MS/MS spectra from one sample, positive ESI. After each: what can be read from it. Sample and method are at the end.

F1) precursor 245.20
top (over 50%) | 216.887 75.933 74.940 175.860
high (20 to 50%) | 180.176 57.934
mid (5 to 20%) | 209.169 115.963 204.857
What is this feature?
Likely inorganic or metal-containing ion. A better scan would help confirm this. It comes off at 17.6 min.

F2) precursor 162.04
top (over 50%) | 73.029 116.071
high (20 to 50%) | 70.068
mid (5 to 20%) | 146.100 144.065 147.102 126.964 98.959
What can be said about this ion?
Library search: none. No formula scored well. Low-mass fragments fit 73.029 C3H5O2+. It comes off at 17.5 min.

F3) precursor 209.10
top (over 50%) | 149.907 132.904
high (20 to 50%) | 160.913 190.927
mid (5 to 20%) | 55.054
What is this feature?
Likely inorganic or metal-containing ion. A better scan would help confirm this. It comes off at 17.6 min.

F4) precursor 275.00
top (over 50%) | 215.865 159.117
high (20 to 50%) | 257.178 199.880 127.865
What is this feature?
Likely inorganic or metal-containing ion. A better scan would help confirm this. It comes off at 17.5 min.

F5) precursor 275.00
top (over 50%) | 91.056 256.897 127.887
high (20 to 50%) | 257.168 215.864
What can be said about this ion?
Likely inorganic or metal-containing ion. A better scan would help confirm this. It comes off at 17.6 min.

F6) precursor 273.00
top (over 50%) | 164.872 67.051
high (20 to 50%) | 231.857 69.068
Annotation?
Likely inorganic or metal-containing ion. A better scan would help confirm this. It comes off at 17.6 min.

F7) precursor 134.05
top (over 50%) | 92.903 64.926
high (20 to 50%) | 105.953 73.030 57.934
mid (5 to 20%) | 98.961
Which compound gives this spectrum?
Likely inorganic or metal-containing ion. It comes off at 17.5 min.

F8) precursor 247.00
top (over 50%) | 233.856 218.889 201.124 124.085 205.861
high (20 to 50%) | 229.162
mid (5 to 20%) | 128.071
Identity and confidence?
Likely inorganic or metal-containing ion. A better scan would help confirm this. It comes off at 17.5 min.

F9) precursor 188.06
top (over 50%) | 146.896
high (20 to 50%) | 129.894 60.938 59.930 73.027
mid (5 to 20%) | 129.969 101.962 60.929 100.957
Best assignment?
Likely inorganic or metal-containing ion. It comes off at 17.5 min.

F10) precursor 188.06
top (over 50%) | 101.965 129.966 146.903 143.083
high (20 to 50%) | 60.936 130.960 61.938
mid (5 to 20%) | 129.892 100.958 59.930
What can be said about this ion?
Likely inorganic or metal-containing ion. A better scan would help confirm this. It comes off at 17.6 min.

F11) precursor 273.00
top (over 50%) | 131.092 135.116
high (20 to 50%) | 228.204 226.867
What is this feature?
Likely inorganic or metal-containing ion. A better scan would help confirm this. It comes off at 17.5 min.

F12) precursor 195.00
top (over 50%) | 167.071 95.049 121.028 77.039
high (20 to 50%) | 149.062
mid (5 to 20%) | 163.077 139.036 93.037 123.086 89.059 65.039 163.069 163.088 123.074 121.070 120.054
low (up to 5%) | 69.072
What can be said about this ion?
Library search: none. No formula scored well. It comes off at 17.6 min.

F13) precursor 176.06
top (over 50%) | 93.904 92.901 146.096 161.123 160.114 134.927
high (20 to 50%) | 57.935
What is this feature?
Likely inorganic or metal-containing ion. A better scan would help confirm this. It comes off at 17.6 min.

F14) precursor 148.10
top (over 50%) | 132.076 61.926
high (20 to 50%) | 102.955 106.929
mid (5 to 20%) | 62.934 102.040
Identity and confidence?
Likely inorganic or metal-containing ion. It comes off at 17.6 min.

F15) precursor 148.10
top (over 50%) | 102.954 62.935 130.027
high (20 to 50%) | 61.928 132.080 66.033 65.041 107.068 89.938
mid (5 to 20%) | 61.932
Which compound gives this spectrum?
Likely inorganic or metal-containing ion. It comes off at 17.5 min.

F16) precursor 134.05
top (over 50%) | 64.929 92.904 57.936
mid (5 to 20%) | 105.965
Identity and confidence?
Likely inorganic or metal-containing ion. A better scan would help confirm this. It comes off at 17.6 min.

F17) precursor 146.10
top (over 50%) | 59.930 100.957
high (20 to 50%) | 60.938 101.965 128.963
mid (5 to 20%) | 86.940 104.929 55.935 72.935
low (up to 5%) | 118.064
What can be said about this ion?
Likely inorganic or metal-containing ion. It comes off at 17.5 min.

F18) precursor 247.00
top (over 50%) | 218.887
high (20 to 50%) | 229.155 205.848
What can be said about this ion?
Likely inorganic or metal-containing ion. A better scan would help confirm this. It comes off at 17.6 min.

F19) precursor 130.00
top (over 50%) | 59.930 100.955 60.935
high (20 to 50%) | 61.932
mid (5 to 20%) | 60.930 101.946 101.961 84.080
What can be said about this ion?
Likely inorganic or metal-containing ion. It comes off at 17.6 min.

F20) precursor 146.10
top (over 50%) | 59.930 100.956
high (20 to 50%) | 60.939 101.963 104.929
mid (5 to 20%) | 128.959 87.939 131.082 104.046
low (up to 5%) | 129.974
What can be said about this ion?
Likely inorganic or metal-containing ion. It comes off at 17.6 min.

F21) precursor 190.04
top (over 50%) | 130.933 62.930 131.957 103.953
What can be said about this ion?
Likely inorganic or metal-containing ion. A better scan would help confirm this. It comes off at 17.5 min.

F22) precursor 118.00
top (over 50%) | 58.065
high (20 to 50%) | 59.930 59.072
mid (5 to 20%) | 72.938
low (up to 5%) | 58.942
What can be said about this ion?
Likely inorganic or metal-containing ion. A better scan would help confirm this. It comes off at 17.6 min.

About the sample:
Species: Mus musculus
MS platform: ABI Sciex 5600 TripleTOF
Treatment: none (chow diet)
Material: serum
Genotype: Ahr heterozygous (Ahr+/-)
Sample: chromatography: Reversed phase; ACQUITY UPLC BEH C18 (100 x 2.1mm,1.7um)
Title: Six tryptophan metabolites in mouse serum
